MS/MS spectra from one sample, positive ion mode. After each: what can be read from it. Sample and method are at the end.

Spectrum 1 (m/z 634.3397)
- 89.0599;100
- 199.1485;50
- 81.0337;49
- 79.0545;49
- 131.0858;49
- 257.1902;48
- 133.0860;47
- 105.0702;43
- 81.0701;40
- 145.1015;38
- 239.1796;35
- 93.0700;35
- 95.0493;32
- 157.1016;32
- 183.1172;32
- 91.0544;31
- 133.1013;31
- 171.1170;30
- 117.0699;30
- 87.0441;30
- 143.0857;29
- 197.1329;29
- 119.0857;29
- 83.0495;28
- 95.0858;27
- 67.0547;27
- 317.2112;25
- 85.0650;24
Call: Ion C30H52NO13+, likely [M+NH4]+ of C30H48O13; structure open. This scan alone may not settle the call. Retention 333 s.
Peak assignments: m/z 67.0547 C5H7+; m/z 79.0545 C6H7+; m/z 81.0337 C5H5O+; m/z 81.0701 C6H9+; m/z 83.0495 C5H7O+; m/z 85.0650 C5H9O+; m/z 87.0441 C4H7O2+; m/z 89.0599 C4H9O2+; m/z 91.0544 C7H7+; m/z 93.0700 C7H9+; m/z 95.0493 C6H7O+; m/z 95.0858 C7H11+; m/z 105.0702 C8H9+; m/z 117.0699 C9H9+; m/z 119.0857 C9H11+; m/z 131.0858 C10H11+; m/z 143.0857 C11H11+; m/z 145.1015 C11H13+; m/z 157.1016 C12H13+; m/z 171.1170 C13H15+; m/z 183.1172 C14H15+; m/z 197.1329 C15H17+; m/z 199.1485 C15H19+; m/z 239.1796 C18H23+; m/z 257.1902 C18H25O+; m/z 317.2112 C20H29O3+

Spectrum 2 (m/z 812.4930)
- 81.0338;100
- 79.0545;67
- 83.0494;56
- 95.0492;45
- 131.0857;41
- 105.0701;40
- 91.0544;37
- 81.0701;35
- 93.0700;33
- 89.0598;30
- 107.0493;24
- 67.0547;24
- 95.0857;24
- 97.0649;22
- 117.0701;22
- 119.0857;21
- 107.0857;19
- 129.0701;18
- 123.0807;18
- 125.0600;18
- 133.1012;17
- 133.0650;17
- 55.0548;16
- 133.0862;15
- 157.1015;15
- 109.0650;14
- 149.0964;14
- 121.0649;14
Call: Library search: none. No formula scored well. By mass alone: 157.1015 C12H13+, 149.0964 C10H13O+, 131.0857 C10H11+, 129.0701 C10H9+, 125.0600 C7H9O2+, 123.0807 C8H11O+, 121.0649 C8H9O+, 119.0857 C9H11+, 117.0701 C9H9+, 109.0650 C7H9O+, 107.0857 C8H11+, 107.0493 C7H7O+, 105.0701 C8H9+, 97.0649 C6H9O+, 95.0857 C7H11+, 95.0492 C6H7O+, 93.0700 C7H9+, 91.0544 C7H7+, 89.0598 C4H9O2+, 83.0494 C5H7O+, 81.0701 C6H9+, 81.0338 C5H5O+, 79.0545 C6H7+, 67.0547 C5H7+, 55.0548 C4H7+. Retention 270 s.

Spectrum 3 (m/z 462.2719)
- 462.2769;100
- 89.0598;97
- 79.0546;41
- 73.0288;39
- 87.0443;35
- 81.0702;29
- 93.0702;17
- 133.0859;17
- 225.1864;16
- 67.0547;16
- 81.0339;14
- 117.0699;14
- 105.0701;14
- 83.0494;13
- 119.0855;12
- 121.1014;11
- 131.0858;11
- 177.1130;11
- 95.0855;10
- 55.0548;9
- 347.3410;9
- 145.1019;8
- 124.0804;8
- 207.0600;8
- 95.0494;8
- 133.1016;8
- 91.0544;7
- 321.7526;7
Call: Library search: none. Formula candidates: C22H40NO9+ (92% of fragment height). By mass alone: 145.1019 C11H13+, 131.0858 C10H11+, 121.1014 C9H13+, 119.0855 C9H11+, 117.0699 C9H9+, 105.0701 C8H9+, 95.0855 C7H11+, 95.0494 C6H7O+, 93.0702 C7H9+, 91.0544 C7H7+, 89.0598 C4H9O2+, 87.0443 C4H7O2+, 83.0494 C5H7O+, 81.0702 C6H9+, 81.0339 C5H5O+, 79.0546 C6H7+, 73.0288 C3H5O2+, 67.0547 C5H7+, 55.0548 C4H7+. Retention 291 s.

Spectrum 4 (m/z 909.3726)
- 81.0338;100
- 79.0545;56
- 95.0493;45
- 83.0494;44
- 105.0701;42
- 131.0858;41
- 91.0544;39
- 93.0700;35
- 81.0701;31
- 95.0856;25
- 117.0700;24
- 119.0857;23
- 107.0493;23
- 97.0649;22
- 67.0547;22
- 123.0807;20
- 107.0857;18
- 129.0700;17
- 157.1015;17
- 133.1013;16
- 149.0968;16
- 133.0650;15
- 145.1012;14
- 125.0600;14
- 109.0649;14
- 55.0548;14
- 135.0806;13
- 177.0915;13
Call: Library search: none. No formula scored well. By mass alone: 157.1015 C12H13+, 149.0968 C10H13O+, 145.1012 C11H13+, 135.0806 C9H11O+, 131.0858 C10H11+, 129.0700 C10H9+, 125.0600 C7H9O2+, 123.0807 C8H11O+, 119.0857 C9H11+, 117.0700 C9H9+, 109.0649 C7H9O+, 107.0857 C8H11+, 107.0493 C7H7O+, 105.0701 C8H9+, 97.0649 C6H9O+, 95.0856 C7H11+, 95.0493 C6H7O+, 93.0700 C7H9+, 91.0544 C7H7+, 83.0494 C5H7O+, 81.0701 C6H9+, 81.0338 C5H5O+, 79.0545 C6H7+, 67.0547 C5H7+, 55.0548 C4H7+. Retention 286 s.

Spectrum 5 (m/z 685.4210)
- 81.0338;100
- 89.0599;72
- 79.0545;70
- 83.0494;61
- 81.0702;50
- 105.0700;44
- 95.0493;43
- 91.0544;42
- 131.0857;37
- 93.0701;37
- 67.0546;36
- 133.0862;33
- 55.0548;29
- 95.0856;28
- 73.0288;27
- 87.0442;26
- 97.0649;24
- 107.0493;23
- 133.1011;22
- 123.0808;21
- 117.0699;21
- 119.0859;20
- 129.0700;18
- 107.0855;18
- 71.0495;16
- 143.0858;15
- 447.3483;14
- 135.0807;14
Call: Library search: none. No formula scored well. By mass alone: 143.0858 C11H11+, 135.0807 C9H11O+, 131.0857 C10H11+, 129.0700 C10H9+, 123.0808 C8H11O+, 119.0859 C9H11+, 117.0699 C9H9+, 107.0855 C8H11+, 107.0493 C7H7O+, 105.0700 C8H9+, 97.0649 C6H9O+, 95.0856 C7H11+, 95.0493 C6H7O+, 93.0701 C7H9+, 91.0544 C7H7+, 89.0599 C4H9O2+, 87.0442 C4H7O2+, 83.0494 C5H7O+, 81.0702 C6H9+, 81.0338 C5H5O+, 79.0545 C6H7+, 73.0288 C3H5O2+, 71.0495 C4H7O+, 67.0546 C5H7+, 55.0548 C4H7+. Retention 300 s.

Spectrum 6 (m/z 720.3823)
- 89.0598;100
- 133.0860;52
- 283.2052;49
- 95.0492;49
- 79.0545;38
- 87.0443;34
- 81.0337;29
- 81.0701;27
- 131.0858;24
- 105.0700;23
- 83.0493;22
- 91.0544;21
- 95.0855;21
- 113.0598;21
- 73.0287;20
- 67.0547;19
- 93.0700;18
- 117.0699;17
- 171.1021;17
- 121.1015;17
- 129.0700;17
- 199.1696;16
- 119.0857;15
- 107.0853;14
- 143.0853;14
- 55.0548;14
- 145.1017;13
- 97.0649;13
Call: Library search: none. Formula candidates: C34H58NO15+ (100% of fragment height). By mass alone: 171.1021 C9H15O3+, 145.1017 C11H13+, 143.0853 C11H11+, 131.0858 C10H11+, 129.0700 C10H9+, 121.1015 C9H13+, 119.0857 C9H11+, 117.0699 C9H9+, 113.0598 C6H9O2+, 107.0853 C8H11+, 105.0700 C8H9+, 97.0649 C6H9O+, 95.0855 C7H11+, 95.0492 C6H7O+, 93.0700 C7H9+, 91.0544 C7H7+, 89.0598 C4H9O2+, 87.0443 C4H7O2+, 83.0493 C5H7O+, 81.0701 C6H9+, 81.0337 C5H5O+, 79.0545 C6H7+, 73.0287 C3H5O2+, 67.0547 C5H7+, 55.0548 C4H7+. Retention 373 s.

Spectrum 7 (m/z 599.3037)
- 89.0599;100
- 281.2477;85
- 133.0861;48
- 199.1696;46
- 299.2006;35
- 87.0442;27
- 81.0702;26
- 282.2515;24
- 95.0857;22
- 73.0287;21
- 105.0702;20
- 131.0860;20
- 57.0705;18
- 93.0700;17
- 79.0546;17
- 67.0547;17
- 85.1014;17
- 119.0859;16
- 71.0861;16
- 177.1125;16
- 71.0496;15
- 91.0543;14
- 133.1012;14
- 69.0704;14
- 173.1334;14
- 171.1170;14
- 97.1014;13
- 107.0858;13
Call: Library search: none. Formula candidates: C30H47O12+ (95% of fragment height); C28H48NaO12+ (95% of fragment height); C34H47O7S+ (95% of fragment height). By mass alone: 173.1334 C13H17+, 171.1170 C13H15+, 131.0860 C10H11+, 119.0859 C9H11+, 107.0858 C8H11+, 105.0702 C8H9+, 97.1014 C7H13+, 95.0857 C7H11+, 93.0700 C7H9+, 91.0543 C7H7+, 89.0599 C4H9O2+, 87.0442 C4H7O2+, 85.1014 C6H13+, 81.0702 C6H9+, 79.0546 C6H7+, 73.0287 C3H5O2+, 71.0861 C5H11+, 71.0496 C4H7O+, 69.0704 C5H9+, 67.0547 C5H7+, 57.0705 C4H9+. Retention 370 s.

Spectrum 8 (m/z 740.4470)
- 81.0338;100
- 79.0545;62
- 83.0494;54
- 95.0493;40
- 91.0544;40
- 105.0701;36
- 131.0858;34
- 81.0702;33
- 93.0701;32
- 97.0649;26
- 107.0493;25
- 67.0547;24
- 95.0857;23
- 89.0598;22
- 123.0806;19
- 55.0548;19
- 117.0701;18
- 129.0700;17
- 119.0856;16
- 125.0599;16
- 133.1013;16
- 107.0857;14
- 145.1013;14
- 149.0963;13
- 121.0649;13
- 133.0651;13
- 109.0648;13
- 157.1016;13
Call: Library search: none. Formula candidates: C39H67NO10P+ (100% of fragment height). By mass alone: 157.1016 C12H13+, 149.0963 C10H13O+, 145.1013 C11H13+, 131.0858 C10H11+, 129.0700 C10H9+, 125.0599 C7H9O2+, 123.0806 C8H11O+, 121.0649 C8H9O+, 119.0856 C9H11+, 117.0701 C9H9+, 109.0648 C7H9O+, 107.0857 C8H11+, 107.0493 C7H7O+, 105.0701 C8H9+, 97.0649 C6H9O+, 95.0857 C7H11+, 95.0493 C6H7O+, 93.0701 C7H9+, 91.0544 C7H7+, 89.0598 C4H9O2+, 83.0494 C5H7O+, 81.0702 C6H9+, 81.0338 C5H5O+, 79.0545 C6H7+, 67.0547 C5H7+, 55.0548 C4H7+. Retention 268 s.

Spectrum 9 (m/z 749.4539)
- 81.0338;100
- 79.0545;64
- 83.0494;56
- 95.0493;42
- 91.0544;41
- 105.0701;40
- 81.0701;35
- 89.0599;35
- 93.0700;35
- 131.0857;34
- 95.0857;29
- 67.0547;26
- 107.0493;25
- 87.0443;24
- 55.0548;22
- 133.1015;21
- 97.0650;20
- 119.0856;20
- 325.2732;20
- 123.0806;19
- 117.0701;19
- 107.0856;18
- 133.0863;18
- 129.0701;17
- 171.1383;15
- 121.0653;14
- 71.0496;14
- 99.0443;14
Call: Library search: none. Formula candidates: C34H69O17+ (100% of fragment height). By mass alone: 171.1383 C10H19O2+, 131.0857 C10H11+, 129.0701 C10H9+, 123.0806 C8H11O+, 121.0653 C8H9O+, 119.0856 C9H11+, 117.0701 C9H9+, 107.0856 C8H11+, 107.0493 C7H7O+, 105.0701 C8H9+, 99.0443 C5H7O2+, 97.0650 C6H9O+, 95.0857 C7H11+, 95.0493 C6H7O+, 93.0700 C7H9+, 91.0544 C7H7+, 89.0599 C4H9O2+, 87.0443 C4H7O2+, 83.0494 C5H7O+, 81.0701 C6H9+, 81.0338 C5H5O+, 79.0545 C6H7+, 71.0496 C4H7O+, 67.0547 C5H7+, 55.0548 C4H7+. Retention 307 s.

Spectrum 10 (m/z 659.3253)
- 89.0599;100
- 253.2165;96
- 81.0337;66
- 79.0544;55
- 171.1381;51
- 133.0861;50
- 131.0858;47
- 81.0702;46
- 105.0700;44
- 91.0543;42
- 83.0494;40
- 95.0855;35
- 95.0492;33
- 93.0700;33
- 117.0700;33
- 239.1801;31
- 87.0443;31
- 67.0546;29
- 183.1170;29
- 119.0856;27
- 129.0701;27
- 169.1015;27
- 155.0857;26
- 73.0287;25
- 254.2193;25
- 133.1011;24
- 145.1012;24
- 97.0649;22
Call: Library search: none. Formula candidates: C32H51O14+ (100% of fragment height). By mass alone: 171.1381 C10H19O2+, 169.1015 C13H13+, 155.0857 C12H11+, 145.1012 C11H13+, 131.0858 C10H11+, 129.0701 C10H9+, 119.0856 C9H11+, 117.0700 C9H9+, 105.0700 C8H9+, 97.0649 C6H9O+, 95.0855 C7H11+, 95.0492 C6H7O+, 93.0700 C7H9+, 91.0543 C7H7+, 89.0599 C4H9O2+, 87.0443 C4H7O2+, 83.0494 C5H7O+, 81.0702 C6H9+, 81.0337 C5H5O+, 79.0544 C6H7+, 73.0287 C3H5O2+, 67.0546 C5H7+. Retention 329 s.

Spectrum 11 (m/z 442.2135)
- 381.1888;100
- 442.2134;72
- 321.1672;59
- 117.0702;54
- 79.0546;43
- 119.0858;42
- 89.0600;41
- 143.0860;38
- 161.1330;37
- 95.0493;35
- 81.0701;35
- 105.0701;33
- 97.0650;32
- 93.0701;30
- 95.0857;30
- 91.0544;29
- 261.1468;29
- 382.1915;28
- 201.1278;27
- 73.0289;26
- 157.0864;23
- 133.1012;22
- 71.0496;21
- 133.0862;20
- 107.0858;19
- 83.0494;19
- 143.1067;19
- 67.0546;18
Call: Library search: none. No formula scored well. By mass alone: 161.1330 C12H17+, 157.0864 C8H13O3+, 143.1067 C8H15O2+, 143.0860 C11H11+, 119.0858 C9H11+, 117.0702 C9H9+, 107.0858 C8H11+, 105.0701 C8H9+, 97.0650 C6H9O+, 95.0857 C7H11+, 95.0493 C6H7O+, 93.0701 C7H9+, 91.0544 C7H7+, 89.0600 C4H9O2+, 83.0494 C5H7O+, 81.0701 C6H9+, 79.0546 C6H7+, 73.0289 C3H5O2+, 71.0496 C4H7O+, 67.0546 C5H7+. Retention 282 s.

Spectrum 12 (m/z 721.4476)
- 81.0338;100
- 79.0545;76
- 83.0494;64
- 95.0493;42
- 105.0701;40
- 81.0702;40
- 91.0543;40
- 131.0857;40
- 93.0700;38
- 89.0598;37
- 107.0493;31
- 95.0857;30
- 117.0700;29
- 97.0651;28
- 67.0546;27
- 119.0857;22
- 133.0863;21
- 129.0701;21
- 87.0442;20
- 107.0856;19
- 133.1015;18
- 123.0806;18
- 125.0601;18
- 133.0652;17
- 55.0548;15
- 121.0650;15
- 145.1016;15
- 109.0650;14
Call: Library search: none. Formula candidates: C35H65N2O13+ (100% of fragment height). By mass alone: 145.1016 C11H13+, 131.0857 C10H11+, 129.0701 C10H9+, 125.0601 C7H9O2+, 123.0806 C8H11O+, 121.0650 C8H9O+, 119.0857 C9H11+, 117.0700 C9H9+, 109.0650 C7H9O+, 107.0856 C8H11+, 107.0493 C7H7O+, 105.0701 C8H9+, 97.0651 C6H9O+, 95.0857 C7H11+, 95.0493 C6H7O+, 93.0700 C7H9+, 91.0543 C7H7+, 89.0598 C4H9O2+, 87.0442 C4H7O2+, 83.0494 C5H7O+, 81.0702 C6H9+, 81.0338 C5H5O+, 79.0545 C6H7+, 67.0546 C5H7+, 55.0548 C4H7+. Retention 304 s.

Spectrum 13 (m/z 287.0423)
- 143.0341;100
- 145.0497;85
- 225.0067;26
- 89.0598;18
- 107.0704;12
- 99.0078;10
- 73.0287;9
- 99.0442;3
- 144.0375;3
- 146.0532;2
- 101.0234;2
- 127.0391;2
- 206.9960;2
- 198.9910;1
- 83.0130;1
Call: Ion C8H15O9S+, likely [M+H]+ of C8H14O9S; structure open. Retention 331 s.
Structure candidates for C8H14O9S [M+H]+, most likely first: 34% 4-[2-(2-hydroxyethoxy)ethoxy]-4-oxo-3-sulfobutanoic acid, O=C(O)CC(C(=O)OCCOCCO)S(=O)(=O)O; 22% 4-[2-(2-hydroxyethoxy)ethoxy]-4-oxo-2-sulfobutanoic acid, O=C(CC(C(=O)O)S(=O)(=O)O)OCCOCCO; 44% none of these
Peak assignments: m/z 73.0287 C3H5O2+; m/z 89.0598 C4H9O2+; m/z 99.0078 C4H3O3+; m/z 107.0704 C4H11O3+; m/z 143.0341 C6H7O4+; m/z 145.0497 C6H9O4+; m/z 225.0067 C6H9O7S+ loss of C2H6O2

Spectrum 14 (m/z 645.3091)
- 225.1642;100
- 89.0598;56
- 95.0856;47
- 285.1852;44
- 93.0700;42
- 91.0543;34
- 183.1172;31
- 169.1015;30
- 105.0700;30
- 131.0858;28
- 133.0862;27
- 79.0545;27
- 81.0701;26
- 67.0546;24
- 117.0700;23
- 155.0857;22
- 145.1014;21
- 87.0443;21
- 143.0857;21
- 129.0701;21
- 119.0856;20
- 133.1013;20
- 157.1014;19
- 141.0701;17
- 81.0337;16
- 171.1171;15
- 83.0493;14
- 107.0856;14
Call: Tentative composition C31H49O14+. Retention 354 s.
Peak assignments: m/z 67.0546 C5H7+; m/z 79.0545 C6H7+; m/z 81.0337 C5H5O+; m/z 81.0701 C6H9+; m/z 83.0493 C5H7O+; m/z 87.0443 C4H7O2+; m/z 89.0598 C4H9O2+; m/z 91.0543 C7H7+; m/z 93.0700 C7H9+; m/z 95.0856 C7H11+; m/z 105.0700 C8H9+; m/z 107.0856 C8H11+; m/z 117.0700 C9H9+; m/z 119.0856 C9H11+; m/z 129.0701 C10H9+; m/z 131.0858 C10H11+; m/z 141.0701 C11H9+; m/z 143.0857 C11H11+; m/z 145.1014 C11H13+; m/z 155.0857 C12H11+; m/z 157.1014 C12H13+; m/z 169.1015 C13H13+; m/z 171.1171 C13H15+; m/z 183.1172 C14H15+; m/z 225.1642 C17H21+; m/z 285.1852 C19H25O2+

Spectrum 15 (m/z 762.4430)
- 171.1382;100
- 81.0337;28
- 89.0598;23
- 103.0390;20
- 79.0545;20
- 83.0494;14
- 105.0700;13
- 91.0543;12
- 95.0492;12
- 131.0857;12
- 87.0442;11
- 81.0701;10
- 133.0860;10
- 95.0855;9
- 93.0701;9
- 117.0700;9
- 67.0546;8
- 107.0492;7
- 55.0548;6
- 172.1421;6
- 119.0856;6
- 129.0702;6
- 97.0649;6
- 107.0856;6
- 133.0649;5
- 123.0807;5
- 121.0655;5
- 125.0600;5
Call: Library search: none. No formula scored well. By mass alone: 171.1382 C10H19O2+, 131.0857 C10H11+, 129.0702 C10H9+, 123.0807 C8H11O+, 119.0856 C9H11+, 117.0700 C9H9+, 107.0856 C8H11+, 107.0492 C7H7O+, 105.0700 C8H9+, 103.0390 C4H7O3+, 97.0649 C6H9O+, 95.0855 C7H11+, 95.0492 C6H7O+, 93.0701 C7H9+, 91.0543 C7H7+, 89.0598 C4H9O2+, 87.0442 C4H7O2+, 83.0494 C5H7O+, 81.0701 C6H9+, 81.0337 C5H5O+, 79.0545 C6H7+, 67.0546 C5H7+, 55.0548 C4H7+. Retention 327 s.

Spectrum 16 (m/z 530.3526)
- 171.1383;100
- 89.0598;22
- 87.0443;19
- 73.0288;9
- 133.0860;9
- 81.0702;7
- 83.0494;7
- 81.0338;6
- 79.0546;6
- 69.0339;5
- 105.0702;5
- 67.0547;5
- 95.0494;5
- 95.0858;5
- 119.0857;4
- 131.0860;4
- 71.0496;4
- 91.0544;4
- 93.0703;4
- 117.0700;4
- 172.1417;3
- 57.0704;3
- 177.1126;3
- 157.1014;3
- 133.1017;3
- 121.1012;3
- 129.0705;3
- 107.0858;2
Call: Tentative composition C24H52NO11+. Another ion of the same compound would help confirm this. Retention 302 s.
Peak assignments: m/z 67.0547 C5H7+; m/z 69.0339 C4H5O+; m/z 71.0496 C4H7O+; m/z 73.0288 C3H5O2+; m/z 79.0546 C6H7+; m/z 81.0338 C5H5O+; m/z 81.0702 C6H9+; m/z 83.0494 C5H7O+; m/z 87.0443 C4H7O2+; m/z 89.0598 C4H9O2+; m/z 91.0544 C7H7+; m/z 95.0494 C6H7O+; m/z 95.0858 C7H11+; m/z 105.0702 C8H9+; m/z 119.0857 C9H11+; m/z 131.0860 C10H11+; m/z 171.1383 C10H19O2+

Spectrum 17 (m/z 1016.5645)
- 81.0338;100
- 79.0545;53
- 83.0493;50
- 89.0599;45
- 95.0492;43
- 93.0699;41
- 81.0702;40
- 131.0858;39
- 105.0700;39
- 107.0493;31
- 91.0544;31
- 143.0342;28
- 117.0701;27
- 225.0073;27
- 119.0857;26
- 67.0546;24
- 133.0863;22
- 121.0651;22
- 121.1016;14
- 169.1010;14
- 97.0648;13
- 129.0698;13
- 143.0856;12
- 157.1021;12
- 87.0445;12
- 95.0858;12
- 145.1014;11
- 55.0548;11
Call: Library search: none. No formula scored well. By mass alone: 169.1010 C13H13+, 145.1014 C11H13+, 143.0856 C11H11+, 143.0342 C6H7O4+, 131.0858 C10H11+, 129.0698 C10H9+, 121.1016 C9H13+, 121.0651 C8H9O+, 119.0857 C9H11+, 117.0701 C9H9+, 107.0493 C7H7O+, 105.0700 C8H9+, 97.0648 C6H9O+, 95.0858 C7H11+, 95.0492 C6H7O+, 93.0699 C7H9+, 91.0544 C7H7+, 89.0599 C4H9O2+, 87.0445 C4H7O2+, 83.0493 C5H7O+, 81.0702 C6H9+, 81.0338 C5H5O+, 79.0545 C6H7+, 67.0546 C5H7+, 55.0548 C4H7+. Retention 358 s.

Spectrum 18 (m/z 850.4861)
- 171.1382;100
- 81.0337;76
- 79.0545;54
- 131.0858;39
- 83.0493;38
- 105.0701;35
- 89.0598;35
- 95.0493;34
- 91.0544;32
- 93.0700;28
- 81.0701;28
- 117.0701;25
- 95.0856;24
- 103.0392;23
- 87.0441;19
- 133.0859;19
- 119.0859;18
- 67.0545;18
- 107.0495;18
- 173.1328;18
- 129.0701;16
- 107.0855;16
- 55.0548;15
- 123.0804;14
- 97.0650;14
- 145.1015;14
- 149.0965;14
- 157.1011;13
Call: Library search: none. No formula scored well. By mass alone: 173.1328 C13H17+, 171.1382 C10H19O2+, 157.1011 C12H13+, 149.0965 C10H13O+, 145.1015 C11H13+, 131.0858 C10H11+, 129.0701 C10H9+, 119.0859 C9H11+, 117.0701 C9H9+, 107.0855 C8H11+, 107.0495 C7H7O+, 105.0701 C8H9+, 103.0392 C4H7O3+, 97.0650 C6H9O+, 95.0856 C7H11+, 95.0493 C6H7O+, 93.0700 C7H9+, 91.0544 C7H7+, 89.0598 C4H9O2+, 87.0441 C4H7O2+, 83.0493 C5H7O+, 81.0701 C6H9+, 81.0337 C5H5O+, 79.0545 C6H7+, 67.0545 C5H7+, 55.0548 C4H7+. Retention 328 s.

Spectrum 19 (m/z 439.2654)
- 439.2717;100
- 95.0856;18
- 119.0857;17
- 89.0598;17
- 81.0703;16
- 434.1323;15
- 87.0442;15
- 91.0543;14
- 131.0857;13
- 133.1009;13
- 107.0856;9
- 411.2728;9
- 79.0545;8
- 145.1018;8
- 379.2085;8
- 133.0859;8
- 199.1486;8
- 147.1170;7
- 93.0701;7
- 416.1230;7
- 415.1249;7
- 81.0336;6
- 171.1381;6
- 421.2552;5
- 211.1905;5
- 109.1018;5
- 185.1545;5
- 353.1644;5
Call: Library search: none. Formula candidates: C19H39N2O9+ (82% of fragment height). Mass differences fit H2O to 421.2552. By mass alone: 171.1381 C10H19O2+, 147.1170 C11H15+, 145.1018 C11H13+, 131.0857 C10H11+, 119.0857 C9H11+, 109.1018 C8H13+, 107.0856 C8H11+, 95.0856 C7H11+, 93.0701 C7H9+, 91.0543 C7H7+, 89.0598 C4H9O2+, 87.0442 C4H7O2+, 81.0703 C6H9+, 81.0336 C5H5O+, 79.0545 C6H7+. Retention 341 s.

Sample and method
Mass spectrometer: Q Exactive
Method: C18 RP-UHPLC Q Exactive positive
Run type: blank
Project: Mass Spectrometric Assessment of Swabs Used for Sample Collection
